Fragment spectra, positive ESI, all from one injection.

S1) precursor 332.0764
High (>30%): m/z 136.062
Mid (10-30%): m/z 84.080 [C5H10N+], 129.102 [C6H13N2O+], 137.045
Low (<10%): m/z 147.113, 165.055, 173.129, 177.026, 182.082, 195.037
-> Likely Deoxyadenosine monophosphate, Nc1ncnc2c1ncn2C1CC(O)C(COP(=O)(O)O)O1 or a close isomer (C10H14N5O6P, [M+H]+). RT = 0.9 min.
Candidates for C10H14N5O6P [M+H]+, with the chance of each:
Deoxyadenosine monophosphate, Nc1ncnc2c1ncn2C1CC(O)C(COP(=O)(O)O)O1, p=48%
Nc1ncnc2c1ncn2C1CC(OP(=O)(O)O)C(CO)O1, p=13%
Nc1ncnc2c1ncn2C1OC(COP(=O)(O)O)CC1O, p=3%
not listed, p=36%

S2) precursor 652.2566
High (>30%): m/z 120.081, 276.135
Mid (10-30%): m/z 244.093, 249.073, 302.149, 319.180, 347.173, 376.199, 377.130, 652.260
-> Low-mass fragments fit 120.081 C8H10N+. RT = 3.4 min

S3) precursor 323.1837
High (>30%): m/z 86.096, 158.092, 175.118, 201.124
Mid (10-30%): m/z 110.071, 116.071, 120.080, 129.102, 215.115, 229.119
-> Low-mass fragments fit 120.080 C8H10N+, 116.071 C5H10NO2+, 110.071 C5H8N3+, 86.096 C5H12N+. Tentative formulas, best first: C14H23N6O3+, score 0.11. RT = 3.5 min

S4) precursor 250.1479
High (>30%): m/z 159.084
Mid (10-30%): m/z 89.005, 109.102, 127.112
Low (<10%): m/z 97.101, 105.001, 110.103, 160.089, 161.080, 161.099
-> Mass differences fit C3H9NO2 to 159.084. Tentative formulas, best first: C11H24NO3S+, score 0.73. If right, neutral C11H23NO3S, [M+H]+. If C11H24NO3S+: peaks explained: 161.099 C8H17OS+, 159.084 C8H15OS+, 127.112 C8H15O+, 109.102 C8H13+, 105.001 C3H5O2S+, 89.005 C3H5OS+. RT = 4.2 min

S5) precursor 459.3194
High (>30%): m/z 86.096 [C5H12N+], 187.145, 199.181 [C11H23N2O+], 215.139 [C10H19N2O3+], 227.176 [C12H23N2O2+], 233.151, 328.224
Mid (10-30%): m/z 120.082 [C8H10N+], 132.102 [C6H14NO2+], 243.134 [C11H19N2O4+]
-> Ion C22H43N4O6+, likely [M+H]+ of C22H42N4O6; structure open. RT = 4.3 min

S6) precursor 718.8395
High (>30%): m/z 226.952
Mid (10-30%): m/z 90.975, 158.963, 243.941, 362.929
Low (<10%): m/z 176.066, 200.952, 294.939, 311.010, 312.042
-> Tentative formulas, best first: C14H15BrCl2KN2O20+, score 0.59. If right, neutral C14H15BrCl2N2O20, [M+K]+. RT = 11.9 min

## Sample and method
Organism or sample type: Kyphosus sandwicensis
Instrument: maXis
Preparation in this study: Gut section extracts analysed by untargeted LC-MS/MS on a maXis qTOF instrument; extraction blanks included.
Setting: farmed
Material: pyloric caeca
Treatment: mixed Sargassum and Gracilaria diet
Data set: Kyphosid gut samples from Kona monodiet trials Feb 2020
